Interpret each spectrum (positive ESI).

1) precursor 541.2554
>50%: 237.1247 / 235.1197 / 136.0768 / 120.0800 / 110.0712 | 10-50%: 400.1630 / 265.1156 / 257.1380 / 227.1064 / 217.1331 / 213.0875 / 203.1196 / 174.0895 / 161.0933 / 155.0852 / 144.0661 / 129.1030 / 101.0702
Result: Small ions: 155.0852 C12H11+, 129.1030 C6H13N2O+, 101.0702 C4H9N2O+. No formula scored well. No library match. Eluted at 4.4 min.

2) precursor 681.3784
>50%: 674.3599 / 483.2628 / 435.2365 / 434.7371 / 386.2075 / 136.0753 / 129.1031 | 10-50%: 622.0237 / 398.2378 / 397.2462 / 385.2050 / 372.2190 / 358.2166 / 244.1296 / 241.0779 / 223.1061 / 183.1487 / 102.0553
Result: Small ions: 129.1031 C6H13N2O+, 102.0553 C4H8NO2+. No formula scored well. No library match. Eluted at 3.9 min.

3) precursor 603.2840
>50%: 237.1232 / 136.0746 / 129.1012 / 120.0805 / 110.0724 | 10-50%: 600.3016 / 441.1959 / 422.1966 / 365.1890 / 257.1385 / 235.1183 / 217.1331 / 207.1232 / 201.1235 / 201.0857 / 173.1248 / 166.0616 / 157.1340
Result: Small ions: 157.1340 C8H17N2O+, 120.0805 C8H10N+. Often a marker: 120.0805 (phenylalanine immonium); isomers are possible. No formula scored well. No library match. Eluted at 4.8 min.

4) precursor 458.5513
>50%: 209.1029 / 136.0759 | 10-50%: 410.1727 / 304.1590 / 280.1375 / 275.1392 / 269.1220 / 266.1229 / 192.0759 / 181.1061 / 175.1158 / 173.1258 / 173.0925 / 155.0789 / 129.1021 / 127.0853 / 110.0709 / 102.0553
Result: Small ions: 102.0553 C4H8NO2+. No formula scored well. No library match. Eluted at 3.0 min.

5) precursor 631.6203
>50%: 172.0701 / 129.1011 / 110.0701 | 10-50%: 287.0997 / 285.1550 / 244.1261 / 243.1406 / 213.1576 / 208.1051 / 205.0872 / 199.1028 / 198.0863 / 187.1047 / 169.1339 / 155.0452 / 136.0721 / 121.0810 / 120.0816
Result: Small ions: 172.0701 C6H10N3O3+, 120.0816 C8H10N+. Often a marker: 120.0816 (phenylalanine immonium); isomers are possible. No formula scored well. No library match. Eluted at 4.1 min.

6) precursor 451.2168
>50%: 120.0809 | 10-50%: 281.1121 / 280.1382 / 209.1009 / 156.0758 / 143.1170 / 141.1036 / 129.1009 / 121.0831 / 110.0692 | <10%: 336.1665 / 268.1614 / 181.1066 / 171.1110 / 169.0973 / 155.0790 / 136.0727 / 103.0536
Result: Small ions: 120.0809 C8H10N+. Often a marker: 120.0809 (phenylalanine immonium); isomers are possible. No formula scored well. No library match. Eluted at 3.9 min.

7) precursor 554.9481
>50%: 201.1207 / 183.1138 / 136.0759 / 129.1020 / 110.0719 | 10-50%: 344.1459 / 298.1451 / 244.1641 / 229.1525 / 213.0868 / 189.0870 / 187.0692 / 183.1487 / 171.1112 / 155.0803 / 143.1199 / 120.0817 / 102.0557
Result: Small ions: 120.0817 C8H10N+, 102.0557 C4H8NO2+. Often a marker: 120.0817 (phenylalanine immonium); isomers are possible. No formula scored well. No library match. Eluted at 4.0 min.

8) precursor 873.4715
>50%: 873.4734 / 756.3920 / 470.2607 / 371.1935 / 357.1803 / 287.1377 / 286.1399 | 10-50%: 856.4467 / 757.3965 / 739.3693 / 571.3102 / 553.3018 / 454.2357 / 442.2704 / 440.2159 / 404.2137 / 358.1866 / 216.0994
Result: Losses from the precursor: NH3 to 856.4467. No formula scored well. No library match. Eluted at 3.8 min.

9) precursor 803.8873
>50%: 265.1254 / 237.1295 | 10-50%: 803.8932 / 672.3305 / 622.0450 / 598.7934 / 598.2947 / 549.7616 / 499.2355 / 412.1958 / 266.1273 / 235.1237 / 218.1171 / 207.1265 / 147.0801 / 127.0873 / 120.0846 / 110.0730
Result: Small ions: 127.0873 C6H11N2O+. No formula scored well. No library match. Eluted at 4.3 min.

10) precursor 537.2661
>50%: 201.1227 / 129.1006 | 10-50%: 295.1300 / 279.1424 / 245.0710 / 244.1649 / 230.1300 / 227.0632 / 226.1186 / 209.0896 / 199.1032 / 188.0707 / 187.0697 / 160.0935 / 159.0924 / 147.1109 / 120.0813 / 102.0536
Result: Small ions: 120.0813 C8H10N+, 102.0536 C4H8NO2+. Often a marker: 120.0813 (phenylalanine immonium); isomers are possible. No formula scored well. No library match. Eluted at 4.1 min.

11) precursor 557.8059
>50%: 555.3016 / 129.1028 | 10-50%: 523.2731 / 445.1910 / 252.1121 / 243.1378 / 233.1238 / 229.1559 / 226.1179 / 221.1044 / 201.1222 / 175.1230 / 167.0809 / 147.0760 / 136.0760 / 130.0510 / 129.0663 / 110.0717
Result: Small ions: 129.1028 C6H13N2O+. No formula scored well. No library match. Eluted at 3.8 min.

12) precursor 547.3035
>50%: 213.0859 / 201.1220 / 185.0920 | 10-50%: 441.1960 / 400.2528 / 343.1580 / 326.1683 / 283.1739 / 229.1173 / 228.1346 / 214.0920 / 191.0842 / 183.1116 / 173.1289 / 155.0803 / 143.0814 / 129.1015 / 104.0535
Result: Candidate ion formulas, none certain: C26H47N2O8S+ 0.10. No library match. Eluted at 4.8 min.

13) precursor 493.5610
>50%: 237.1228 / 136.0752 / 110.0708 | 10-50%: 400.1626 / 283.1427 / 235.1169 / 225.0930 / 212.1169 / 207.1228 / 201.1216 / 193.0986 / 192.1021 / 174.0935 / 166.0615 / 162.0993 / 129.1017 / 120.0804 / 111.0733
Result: Small ions: 120.0804 C8H10N+. Often a marker: 120.0804 (phenylalanine immonium); isomers are possible. No formula scored well. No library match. Eluted at 4.3 min.

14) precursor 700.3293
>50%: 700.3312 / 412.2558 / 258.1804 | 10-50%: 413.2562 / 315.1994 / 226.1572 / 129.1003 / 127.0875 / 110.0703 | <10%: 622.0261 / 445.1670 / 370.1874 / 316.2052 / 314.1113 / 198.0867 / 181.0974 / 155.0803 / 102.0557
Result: Small ions: 127.0875 C6H11N2O+, 102.0557 C4H8NO2+. No formula scored well. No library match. Eluted at 3.1 min.

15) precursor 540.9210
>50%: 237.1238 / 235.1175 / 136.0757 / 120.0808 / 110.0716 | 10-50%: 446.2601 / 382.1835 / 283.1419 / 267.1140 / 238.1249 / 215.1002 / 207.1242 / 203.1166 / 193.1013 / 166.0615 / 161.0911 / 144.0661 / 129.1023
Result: Small ions: 161.0911 C6H13N2O3+, 120.0808 C8H10N+. Often a marker: 120.0808 (phenylalanine immonium); isomers are possible. No formula scored well. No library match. Eluted at 4.4 min.

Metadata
Source: Homo sapiens
Mass spectrometer: maXis
Material: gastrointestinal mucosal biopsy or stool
Method: aqueous extract, maXis
Title: Human dataset
